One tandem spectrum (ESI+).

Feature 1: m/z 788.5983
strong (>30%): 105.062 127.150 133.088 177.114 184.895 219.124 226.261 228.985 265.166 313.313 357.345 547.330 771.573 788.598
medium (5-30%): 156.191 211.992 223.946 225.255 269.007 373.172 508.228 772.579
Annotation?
Mass differences fit NH3 to 771.573. Small ions: 127.150 C9H19+. Formula: undetermined. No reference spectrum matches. tR 9.5 min.

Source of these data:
Mass spectrometer: impact
Preparation in this study: Sea surface water extracted on C18 or carbon solid phase; aerosol collected as sea spray; injections of 5-20 uL; reversed-phase LC on Bruker maXis Impact QTOF.
Run details: extract: carbon solid-phase filter; method: injection 20 uL; material: sea surface water
Study: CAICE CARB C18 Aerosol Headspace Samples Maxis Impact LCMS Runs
